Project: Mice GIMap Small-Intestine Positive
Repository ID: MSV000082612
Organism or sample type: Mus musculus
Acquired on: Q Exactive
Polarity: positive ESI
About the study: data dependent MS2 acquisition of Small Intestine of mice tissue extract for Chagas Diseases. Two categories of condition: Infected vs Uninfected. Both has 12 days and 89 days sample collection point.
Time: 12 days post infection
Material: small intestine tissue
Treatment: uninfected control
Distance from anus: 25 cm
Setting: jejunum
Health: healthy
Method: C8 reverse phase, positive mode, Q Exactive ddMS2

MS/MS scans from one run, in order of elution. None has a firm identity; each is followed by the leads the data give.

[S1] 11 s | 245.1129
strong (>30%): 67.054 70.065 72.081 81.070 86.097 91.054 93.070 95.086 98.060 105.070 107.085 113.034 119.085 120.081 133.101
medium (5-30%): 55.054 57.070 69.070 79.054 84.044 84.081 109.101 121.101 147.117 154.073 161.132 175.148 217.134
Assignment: [M+H]+ of C10H16N2O5; best candidate, uncertain: palythine, COC1C(=N)CC(O)(CO)CC1=NCC(=O)O. This spectrum alone may not be enough to confirm it. Confidence 0.51.
Structure candidates for C10H16N2O5 [M+H]+, most likely first: palythine, COC1C(=N)CC(O)(CO)CC1=NCC(=O)O, p=0.51; something else, p=0.49

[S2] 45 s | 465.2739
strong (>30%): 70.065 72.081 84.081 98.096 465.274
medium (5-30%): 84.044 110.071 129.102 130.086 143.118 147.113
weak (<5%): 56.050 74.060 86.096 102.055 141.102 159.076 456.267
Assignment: Tentative formulas, best first: C28H37N2O4+ (93% of fragment height). The first would be C28H36N2O4 as [M+H]+. Low-mass fragments fit 147.113 C6H15N2O2+, 129.102 C6H13N2O+, 98.096 C6H12N+, 84.081 C5H10N+, 84.044 C4H6NO+, 72.081 C4H10N+, 70.065 C4H8N+.

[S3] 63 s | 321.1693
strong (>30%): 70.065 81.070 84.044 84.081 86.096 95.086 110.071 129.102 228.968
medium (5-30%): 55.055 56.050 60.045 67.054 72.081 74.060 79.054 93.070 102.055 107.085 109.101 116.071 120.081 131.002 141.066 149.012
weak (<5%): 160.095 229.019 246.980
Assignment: Low-mass fragments fit 129.102 C6H13N2O+, 110.071 C5H8N3+, 95.086 C7H11+, 86.096 C5H12N+, 84.081 C5H10N+, 84.044 C4H6NO+, 81.070 C6H9+, 70.065 C4H8N+.

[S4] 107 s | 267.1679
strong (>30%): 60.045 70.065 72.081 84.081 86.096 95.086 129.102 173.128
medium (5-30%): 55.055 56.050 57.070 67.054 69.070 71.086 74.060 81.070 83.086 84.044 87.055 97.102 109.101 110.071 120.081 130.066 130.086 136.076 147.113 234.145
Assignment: Low-mass fragments fit 173.128 C8H17N2O2+, 129.102 C6H13N2O+, 95.086 C7H11+, 86.096 C5H12N+, 84.081 C5H10N+, 72.081 C4H10N+, 70.065 C4H8N+, 60.045 C2H6NO+.

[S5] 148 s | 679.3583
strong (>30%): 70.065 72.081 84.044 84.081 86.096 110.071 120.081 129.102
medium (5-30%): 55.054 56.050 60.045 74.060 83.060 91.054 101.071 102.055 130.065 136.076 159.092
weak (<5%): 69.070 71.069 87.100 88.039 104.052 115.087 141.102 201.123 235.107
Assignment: Tentative formulas, best first: C38H51N2O9+ (91% of fragment height). Low-mass fragments fit 129.102 C6H13N2O+, 120.081 C8H10N+, 110.071 C5H8N3+, 86.096 C5H12N+, 84.081 C5H10N+, 84.044 C4H6NO+, 72.081 C4H10N+, 70.065 C4H8N+.

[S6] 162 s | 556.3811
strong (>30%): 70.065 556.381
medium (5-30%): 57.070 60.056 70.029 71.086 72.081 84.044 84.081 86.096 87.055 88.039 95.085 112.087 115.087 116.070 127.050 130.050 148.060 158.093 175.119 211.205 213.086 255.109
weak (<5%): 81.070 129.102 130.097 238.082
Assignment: Likely formula C26H49N7O6 ([M+H]+, ion C26H50N7O6+). Confidence 0.84.
Structure candidates for C26H49N7O6 [M+H]+, most likely first: CCCCCCCCCCCCCC(=O)NCC(=O)NC(CC(N)=O)C(=O)NC(CCCNC(=N)N)C(=O)O (in silico), p=0.11; something else, p=0.89

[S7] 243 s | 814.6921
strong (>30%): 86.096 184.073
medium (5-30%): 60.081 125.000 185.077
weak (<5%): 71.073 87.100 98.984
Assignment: Low-mass fragments fit 86.096 C5H12N+, 60.081 C3H10N+.

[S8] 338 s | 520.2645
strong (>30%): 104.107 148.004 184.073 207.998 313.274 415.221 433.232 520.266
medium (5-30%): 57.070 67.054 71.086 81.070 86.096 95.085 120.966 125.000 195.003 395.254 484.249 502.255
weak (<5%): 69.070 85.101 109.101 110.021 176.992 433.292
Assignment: A weak lead: LPS 16:0, C22H44NO9P, [M+Na]+. Confidence 0.51.

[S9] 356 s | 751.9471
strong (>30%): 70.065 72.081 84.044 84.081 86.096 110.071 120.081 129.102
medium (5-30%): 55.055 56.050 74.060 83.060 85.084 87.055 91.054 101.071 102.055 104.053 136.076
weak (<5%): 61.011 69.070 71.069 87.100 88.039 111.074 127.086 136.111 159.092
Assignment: Low-mass fragments fit 129.102 C6H13N2O+, 120.081 C8H10N+, 86.096 C5H12N+, 84.081 C5H10N+, 84.044 C4H6NO+, 72.081 C4H10N+, 70.065 C4H8N+, 56.050 C3H6N+.

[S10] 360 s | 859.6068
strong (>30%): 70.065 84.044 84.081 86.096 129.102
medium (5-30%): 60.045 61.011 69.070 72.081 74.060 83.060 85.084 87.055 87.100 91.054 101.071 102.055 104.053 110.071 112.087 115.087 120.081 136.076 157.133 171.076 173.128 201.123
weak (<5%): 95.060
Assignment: Low-mass fragments fit 136.076 C8H10NO+, 129.102 C6H13N2O+, 110.071 C5H8N3+, 86.096 C5H12N+, 84.081 C5H10N+, 84.044 C4H6NO+, 72.081 C4H10N+, 70.065 C4H8N+.

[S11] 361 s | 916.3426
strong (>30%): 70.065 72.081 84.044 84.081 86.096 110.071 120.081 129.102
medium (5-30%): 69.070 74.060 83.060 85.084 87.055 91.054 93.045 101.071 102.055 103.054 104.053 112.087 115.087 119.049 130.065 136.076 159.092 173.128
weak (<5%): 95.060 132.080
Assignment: Low-mass fragments fit 129.102 C6H13N2O+, 120.081 C8H10N+, 110.071 C5H8N3+, 86.096 C5H12N+, 84.081 C5H10N+, 84.044 C4H6NO+, 72.081 C4H10N+, 70.065 C4H8N+.

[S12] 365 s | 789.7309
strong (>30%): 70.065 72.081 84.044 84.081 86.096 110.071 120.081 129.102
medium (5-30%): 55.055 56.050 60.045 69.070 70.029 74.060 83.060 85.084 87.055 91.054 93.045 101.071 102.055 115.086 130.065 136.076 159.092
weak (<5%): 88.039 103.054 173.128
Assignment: Low-mass fragments fit 129.102 C6H13N2O+, 120.081 C8H10N+, 110.071 C5H8N3+, 86.096 C5H12N+, 84.081 C5H10N+, 84.044 C4H6NO+, 72.081 C4H10N+, 70.065 C4H8N+.

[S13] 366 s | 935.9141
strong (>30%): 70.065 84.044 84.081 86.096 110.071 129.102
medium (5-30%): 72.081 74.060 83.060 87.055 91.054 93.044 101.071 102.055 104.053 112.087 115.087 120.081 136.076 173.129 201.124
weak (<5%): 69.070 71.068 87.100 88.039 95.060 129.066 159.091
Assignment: Low-mass fragments fit 136.076 C8H10NO+, 129.102 C6H13N2O+, 110.071 C5H8N3+, 86.096 C5H12N+, 84.081 C5H10N+, 84.044 C4H6NO+, 72.081 C4H10N+, 70.065 C4H8N+.

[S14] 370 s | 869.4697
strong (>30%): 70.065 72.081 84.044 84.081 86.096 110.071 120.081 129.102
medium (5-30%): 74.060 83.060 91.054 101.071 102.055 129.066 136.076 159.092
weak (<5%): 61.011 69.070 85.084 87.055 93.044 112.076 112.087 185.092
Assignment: Low-mass fragments fit 129.102 C6H13N2O+, 120.081 C8H10N+, 110.071 C5H8N3+, 86.096 C5H12N+, 84.081 C5H10N+, 84.044 C4H6NO+, 72.081 C4H10N+, 70.065 C4H8N+.

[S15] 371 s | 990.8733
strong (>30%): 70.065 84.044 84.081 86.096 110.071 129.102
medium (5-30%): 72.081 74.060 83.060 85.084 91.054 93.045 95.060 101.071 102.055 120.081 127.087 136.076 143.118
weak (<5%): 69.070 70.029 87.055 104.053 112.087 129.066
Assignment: Low-mass fragments fit 129.102 C6H13N2O+, 120.081 C8H10N+, 110.071 C5H8N3+, 86.096 C5H12N+, 84.081 C5H10N+, 84.044 C4H6NO+, 72.081 C4H10N+, 70.065 C4H8N+.
